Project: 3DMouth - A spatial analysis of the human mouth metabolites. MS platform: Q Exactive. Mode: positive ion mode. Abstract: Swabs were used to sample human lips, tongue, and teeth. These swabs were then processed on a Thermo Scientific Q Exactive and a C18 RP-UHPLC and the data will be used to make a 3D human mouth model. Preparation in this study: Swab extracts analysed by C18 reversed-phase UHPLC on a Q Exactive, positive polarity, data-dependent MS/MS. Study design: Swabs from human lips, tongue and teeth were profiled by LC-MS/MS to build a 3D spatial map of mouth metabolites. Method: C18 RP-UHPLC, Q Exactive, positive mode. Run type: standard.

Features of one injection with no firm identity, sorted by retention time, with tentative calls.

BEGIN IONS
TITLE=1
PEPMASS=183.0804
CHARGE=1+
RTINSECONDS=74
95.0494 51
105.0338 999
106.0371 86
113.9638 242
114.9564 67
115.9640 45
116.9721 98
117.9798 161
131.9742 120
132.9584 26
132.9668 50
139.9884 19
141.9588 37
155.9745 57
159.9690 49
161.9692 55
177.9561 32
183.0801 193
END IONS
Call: [M+H]+ of C13H10O, probably Benzophenone, O=C(c1ccccc1)c1ccccc1. Estimated probability 0.76.
Chance of each structure for C13H10O [M+H]+: Benzophenone, O=C(c1ccccc1)c1ccccc1, p=76%; other, p=24%
Peaks: 95.0494: C6H7O+ (loss of C7H4); 105.0338: C7H5O+ benzoyl; 183.0801: C13H11O+ (precursor)

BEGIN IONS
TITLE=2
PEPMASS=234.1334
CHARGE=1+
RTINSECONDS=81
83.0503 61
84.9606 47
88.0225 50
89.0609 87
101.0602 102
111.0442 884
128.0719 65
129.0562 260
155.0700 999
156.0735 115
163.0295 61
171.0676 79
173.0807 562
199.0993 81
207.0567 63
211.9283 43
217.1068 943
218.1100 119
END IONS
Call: Tentatively Lactone G (AA-DEG), O=C1CCCCC(=O)OCCOCCO1 or a related isomer (C10H16O5, [M+NH4]+). This scan alone may not settle the call. Estimated probability 0.68.
Chance of each structure for C10H16O5 [M+NH4]+: Lactone G (AA-DEG), O=C1CCCCC(=O)OCCOCCO1, p=43%; other, p=57%
Peaks: 101.0602: C5H9O2+ (loss of C5H11NO3); 111.0442: C6H7O2+ (loss of C4H13NO3); 155.0700: C8H11O3+ (loss of C2H9NO2); 173.0807: C8H13O4+ (loss of C2H7NO); 217.1068: C10H17O5+ (loss of NH3)

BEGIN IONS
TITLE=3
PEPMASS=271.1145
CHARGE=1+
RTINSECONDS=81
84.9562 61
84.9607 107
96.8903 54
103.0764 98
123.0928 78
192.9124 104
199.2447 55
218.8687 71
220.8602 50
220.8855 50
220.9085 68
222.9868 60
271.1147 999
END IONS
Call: The ion is C11H20NaO6+. Another ion of the same compound would help confirm this.

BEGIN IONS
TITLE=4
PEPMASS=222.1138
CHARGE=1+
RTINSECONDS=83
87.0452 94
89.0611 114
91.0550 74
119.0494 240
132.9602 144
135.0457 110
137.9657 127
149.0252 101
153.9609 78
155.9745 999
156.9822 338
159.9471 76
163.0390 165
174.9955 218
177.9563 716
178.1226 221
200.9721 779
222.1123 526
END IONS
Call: By mass alone: 91.0550 C7H7+. No confident formula. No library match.

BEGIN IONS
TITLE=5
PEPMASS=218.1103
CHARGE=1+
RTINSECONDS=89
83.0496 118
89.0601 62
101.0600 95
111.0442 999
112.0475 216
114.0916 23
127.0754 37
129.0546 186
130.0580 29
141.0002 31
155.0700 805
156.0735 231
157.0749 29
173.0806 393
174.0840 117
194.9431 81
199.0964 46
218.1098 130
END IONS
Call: Tentatively Lactone G (AA-DEG), O=C1CCCCC(=O)OCCOCCO1 (C10H16O5, [M+H]+). What was isolated is the M+1 isotope of that ion. Estimated probability 0.58.

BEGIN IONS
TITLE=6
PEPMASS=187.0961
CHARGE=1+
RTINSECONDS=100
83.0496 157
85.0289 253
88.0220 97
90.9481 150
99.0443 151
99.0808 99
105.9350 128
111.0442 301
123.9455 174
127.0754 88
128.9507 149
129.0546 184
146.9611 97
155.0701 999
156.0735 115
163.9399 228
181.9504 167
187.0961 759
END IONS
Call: Ion formula probably C9H15O4+. Estimated probability 0.59.
Peaks: 83.0496: C5H7O+ (loss of C4H8O3); 85.0289: C4H5O2+ (loss of C5H10O2); 99.0443: C5H7O2+ (loss of C4H8O2); 99.0808: C6H11O+ (loss of C3H4O3); 111.0442: C6H7O2+ (loss of C3H8O2); 127.0754: C7H11O2+ (loss of C2H4O2); 129.0546: C6H9O3+ (loss of C3H6O); 155.0701: C8H11O3+ (loss of CH4O); 187.0961: C9H15O4+ (precursor)

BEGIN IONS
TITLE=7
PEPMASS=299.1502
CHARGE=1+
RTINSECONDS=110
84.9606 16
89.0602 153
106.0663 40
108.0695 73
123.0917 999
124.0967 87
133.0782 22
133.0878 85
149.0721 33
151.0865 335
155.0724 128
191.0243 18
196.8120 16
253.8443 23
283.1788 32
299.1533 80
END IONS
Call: By mass alone: 151.0865 C8H11N2O+, 123.0917 C7H11N2+, 89.0602 C4H9O2+. Commonly read as 89.0602 (polyethylene glycol unit), though other structures fit. Ranked ion formulas (unconfirmed): C16H19N4O2+ (44% of fragment height). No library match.

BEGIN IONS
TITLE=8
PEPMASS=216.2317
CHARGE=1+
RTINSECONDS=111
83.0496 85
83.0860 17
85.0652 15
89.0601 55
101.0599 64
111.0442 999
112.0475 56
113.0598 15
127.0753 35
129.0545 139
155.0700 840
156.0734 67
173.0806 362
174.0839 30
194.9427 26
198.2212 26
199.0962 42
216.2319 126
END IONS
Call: No confident formula. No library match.

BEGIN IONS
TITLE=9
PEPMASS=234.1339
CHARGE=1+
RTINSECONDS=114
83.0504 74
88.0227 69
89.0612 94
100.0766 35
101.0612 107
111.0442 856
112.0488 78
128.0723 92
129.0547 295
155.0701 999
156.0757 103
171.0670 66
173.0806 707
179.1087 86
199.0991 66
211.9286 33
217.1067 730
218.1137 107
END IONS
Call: Tentatively Lactone G (AA-DEG), O=C1CCCCC(=O)OCCOCCO1 (C10H16O5, [M+NH4]+). Estimated probability 0.58.
Chance of each structure for C10H16O5 [M+NH4]+: Lactone G (AA-DEG), O=C1CCCCC(=O)OCCOCCO1, p=58%; other, p=42%
Peaks: 111.0442: C6H7O2+ (loss of C4H13NO3); 129.0547: C6H9O3+ (loss of C4H11NO2); 155.0701: C8H11O3+ (loss of C2H9NO2); 173.0806: C8H13O4+ (loss of C2H7NO); 217.1067: C10H17O5+ (loss of NH3)

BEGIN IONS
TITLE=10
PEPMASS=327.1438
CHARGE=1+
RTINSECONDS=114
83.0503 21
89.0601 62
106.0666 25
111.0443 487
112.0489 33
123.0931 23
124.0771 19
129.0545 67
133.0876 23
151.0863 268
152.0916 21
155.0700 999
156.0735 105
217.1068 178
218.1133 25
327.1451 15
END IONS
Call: Ion formula probably C16H23O7+. Another ion of the same compound would help confirm this. Estimated probability 0.58.
Peaks: 89.0601: C4H9O2+; 111.0443: C6H7O2+; 129.0545: C6H9O3+ (loss of C10H14O4); 155.0700: C8H11O3+ (loss of C8H12O4); 217.1068: C10H17O5+ (loss of C6H6O2); 327.1451: C16H23O7+ (precursor)

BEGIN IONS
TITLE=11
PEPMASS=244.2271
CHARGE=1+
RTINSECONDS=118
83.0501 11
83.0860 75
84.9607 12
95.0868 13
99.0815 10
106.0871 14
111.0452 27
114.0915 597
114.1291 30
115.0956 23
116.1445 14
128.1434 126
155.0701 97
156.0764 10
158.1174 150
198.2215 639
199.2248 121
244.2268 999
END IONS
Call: C14H30NO2+; most likely C14H29NO2 as [M+H]+. No structure assigned. Likely class: Carboxylic acids and derivatives. This scan alone may not settle the call. Estimated probability 0.87.
Peaks: 83.0860: C6H11+ (loss of C8H19NO2); 114.0915: C6H12NO+ (loss of C8H18O); 128.1434: C8H18N+ (loss of C6H12O2); 158.1174: C8H16NO2+ (loss of C6H14); 198.2215: C13H28N+ (loss of CH2O2); 244.2268: C14H30NO2+ (precursor)

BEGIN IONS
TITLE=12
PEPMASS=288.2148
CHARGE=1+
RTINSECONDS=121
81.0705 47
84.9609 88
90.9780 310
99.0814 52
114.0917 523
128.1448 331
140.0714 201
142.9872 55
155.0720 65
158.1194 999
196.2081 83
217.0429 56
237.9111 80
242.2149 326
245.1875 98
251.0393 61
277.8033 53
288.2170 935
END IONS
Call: No confident formula. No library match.

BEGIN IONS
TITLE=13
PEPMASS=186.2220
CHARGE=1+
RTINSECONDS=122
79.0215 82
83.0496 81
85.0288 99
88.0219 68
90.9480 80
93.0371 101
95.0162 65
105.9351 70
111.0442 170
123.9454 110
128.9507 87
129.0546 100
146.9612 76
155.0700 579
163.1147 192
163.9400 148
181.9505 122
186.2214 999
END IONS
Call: No confident formula. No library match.

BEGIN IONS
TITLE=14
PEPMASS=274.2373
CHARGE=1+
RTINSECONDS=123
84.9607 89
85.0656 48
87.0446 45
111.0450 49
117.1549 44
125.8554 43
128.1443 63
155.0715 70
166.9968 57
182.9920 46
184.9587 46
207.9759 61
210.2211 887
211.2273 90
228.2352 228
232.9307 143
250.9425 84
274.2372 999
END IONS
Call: Ion formula probably C15H32NO3+. Likely class: Carboxylic acids and derivatives. Estimated probability 0.68.
Peaks: 85.0656: C5H9O+ (loss of C10H23NO2); 87.0446: C4H7O2+ (loss of C11H25NO); 111.0450: C6H7O2+ (loss of C9H25NO); 128.1443: C8H18N+ (loss of C7H14O3); 210.2211: C14H28N+ (loss of CH2O2 + H2O); 274.2372: C15H32NO3+ (precursor)

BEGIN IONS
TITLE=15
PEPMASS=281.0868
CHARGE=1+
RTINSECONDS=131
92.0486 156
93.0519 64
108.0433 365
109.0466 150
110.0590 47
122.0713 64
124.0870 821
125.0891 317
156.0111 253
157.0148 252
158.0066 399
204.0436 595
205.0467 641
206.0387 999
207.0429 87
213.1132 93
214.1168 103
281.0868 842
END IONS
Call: By mass alone: 124.0870 C6H10N3+, 122.0713 C6H8N3+. No confident formula. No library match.

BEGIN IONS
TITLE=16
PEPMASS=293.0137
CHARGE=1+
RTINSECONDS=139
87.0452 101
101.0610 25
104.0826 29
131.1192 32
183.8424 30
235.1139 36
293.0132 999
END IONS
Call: The ion is C9H10N4NaO2S2+. Another ion of the same compound would help confirm this.

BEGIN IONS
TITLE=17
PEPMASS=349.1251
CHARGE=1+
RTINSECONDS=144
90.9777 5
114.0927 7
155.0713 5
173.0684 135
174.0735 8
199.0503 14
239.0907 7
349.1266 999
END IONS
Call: No confident formula. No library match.

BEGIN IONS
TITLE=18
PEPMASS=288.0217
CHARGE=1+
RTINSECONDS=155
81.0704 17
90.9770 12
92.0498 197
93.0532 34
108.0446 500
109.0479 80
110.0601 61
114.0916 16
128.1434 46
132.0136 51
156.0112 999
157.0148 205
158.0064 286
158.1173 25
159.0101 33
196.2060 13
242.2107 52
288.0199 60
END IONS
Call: Tentatively Cc1onc(NS(=O)(=O)c2ccc(N)cc2)c1Cl (C10H10ClN3O3S, [M+H]+). Estimated probability 0.67.
Chance of each structure for C10H10ClN3O3S [M+H]+: Cc1onc(NS(=O)(=O)c2ccc(N)cc2)c1Cl, p=67%; other, p=33%
Peaks: 92.0498: C6H6N+ (loss of C4H5ClN2O3S); 108.0446: C6H6NO+ (loss of C4H5ClN2O2S); 110.0601: C6H8NO+ (loss of C4H3ClN2O2S); 156.0112: C6H6NO2S+ (loss of C4H5ClN2O); 288.0199: C10H11ClN3O3S+ (precursor)

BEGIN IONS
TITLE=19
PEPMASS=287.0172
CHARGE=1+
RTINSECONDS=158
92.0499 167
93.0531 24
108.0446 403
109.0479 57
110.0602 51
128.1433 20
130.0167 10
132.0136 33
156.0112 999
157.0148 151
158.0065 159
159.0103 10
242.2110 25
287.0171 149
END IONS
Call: By mass alone: 110.0602 C6H8NO+, 108.0446 C6H6NO+. No confident formula. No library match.

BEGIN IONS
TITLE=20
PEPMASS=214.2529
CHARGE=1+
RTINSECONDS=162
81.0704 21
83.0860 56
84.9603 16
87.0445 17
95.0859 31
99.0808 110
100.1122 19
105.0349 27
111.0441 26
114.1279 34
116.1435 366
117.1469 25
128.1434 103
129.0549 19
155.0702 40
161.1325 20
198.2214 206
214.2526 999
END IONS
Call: Ion formula probably C14H32N+. Likely class: Organonitrogen compounds. Estimated probability 0.84.
Peaks: 83.0860: C6H11+ (loss of C8H21N); 100.1122: C6H14N+ (loss of C8H18); 114.1279: C7H16N+ (loss of C7H16); 116.1435: C7H18N+ (loss of C7H14); 128.1434: C8H18N+ (loss of C6H14); 198.2214: C13H28N+ (loss of CH4); 214.2526: C14H32N+ (precursor)

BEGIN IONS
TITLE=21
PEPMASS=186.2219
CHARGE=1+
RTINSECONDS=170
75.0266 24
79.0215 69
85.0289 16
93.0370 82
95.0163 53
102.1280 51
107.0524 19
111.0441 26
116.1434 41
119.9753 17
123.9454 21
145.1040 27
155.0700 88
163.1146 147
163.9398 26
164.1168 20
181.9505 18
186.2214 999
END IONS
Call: Ion formula probably C12H28N+. Possibly formed in the source.

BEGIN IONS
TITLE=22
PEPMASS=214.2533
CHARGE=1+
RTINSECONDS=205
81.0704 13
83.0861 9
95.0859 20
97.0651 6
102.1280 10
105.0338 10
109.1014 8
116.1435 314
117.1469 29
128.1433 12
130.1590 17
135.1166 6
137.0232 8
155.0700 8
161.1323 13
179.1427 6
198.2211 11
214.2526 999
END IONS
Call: Ion formula probably C14H32N+. Likely class: Organonitrogen compounds. Estimated probability 0.84.
Peaks: 116.1435: C7H18N+ (loss of C7H14); 130.1590: C8H20N+ (loss of C6H12); 214.2526: C14H32N+ (precursor)

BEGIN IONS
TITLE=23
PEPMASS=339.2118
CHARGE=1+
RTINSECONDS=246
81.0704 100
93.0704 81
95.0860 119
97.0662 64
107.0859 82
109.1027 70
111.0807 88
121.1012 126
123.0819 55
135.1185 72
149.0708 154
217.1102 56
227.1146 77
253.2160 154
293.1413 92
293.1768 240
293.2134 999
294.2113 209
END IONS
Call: By mass alone: 121.1012 C9H13+, 111.0807 C7H11O+, 107.0859 C8H11+, 95.0860 C7H11+, 93.0704 C7H9+, 81.0704 C6H9+. No confident formula. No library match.

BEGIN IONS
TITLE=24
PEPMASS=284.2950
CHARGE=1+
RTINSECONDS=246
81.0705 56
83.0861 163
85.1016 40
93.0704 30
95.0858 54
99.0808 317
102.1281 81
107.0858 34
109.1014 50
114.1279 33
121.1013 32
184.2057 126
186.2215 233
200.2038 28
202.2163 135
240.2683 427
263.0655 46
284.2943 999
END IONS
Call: C18H38NO+; most likely C18H37NO as [M+H]+. No structure assigned. Estimated probability 0.84.
Peaks: 81.0705: C6H9+; 83.0861: C6H11+; 85.1016: C6H13+ (loss of C12H25NO); 93.0704: C7H9+ (loss of C11H29NO); 95.0858: C7H11+ (loss of C11H27NO); 99.0808: C6H11O+ (loss of C12H27N); 102.1281: C6H16N+ (loss of C12H22O); 107.0858: C8H11+ (loss of C10H27NO); 109.1014: C8H13+ (loss of C10H25NO); 114.1279: C7H16N+ (loss of C11H22O); 121.1013: C9H13+ (loss of C9H25NO); 184.2057: C12H26N+ (loss of C6H12O); 186.2215: C12H28N+ (loss of C6H10O); 202.2163: C12H28NO+ (loss of C6H10); 240.2683: C16H34N+ (loss of C2H4O); 284.2943: C18H38NO+ (precursor)

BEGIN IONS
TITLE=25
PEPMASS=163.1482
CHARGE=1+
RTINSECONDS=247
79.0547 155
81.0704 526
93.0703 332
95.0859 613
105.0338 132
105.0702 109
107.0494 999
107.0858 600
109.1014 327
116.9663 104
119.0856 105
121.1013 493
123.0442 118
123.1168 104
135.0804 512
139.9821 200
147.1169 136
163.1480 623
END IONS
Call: The ion is C12H19+. Estimated probability 0.97.
Peaks: 79.0547: C6H7+ (loss of C6H12); 81.0704: C6H9+ (loss of C6H10); 93.0703: C7H9+ (loss of C5H10); 95.0859: C7H11+ (loss of C5H8); 105.0702: C8H9+ (loss of C4H10); 107.0858: C8H11+ (loss of C4H8); 109.1014: C8H13+ (loss of C4H6); 119.0856: C9H11+ (loss of C3H8); 121.1013: C9H13+ (loss of C3H6); 147.1169: C11H15+ (loss of CH4); 163.1480: C12H19+ (precursor)
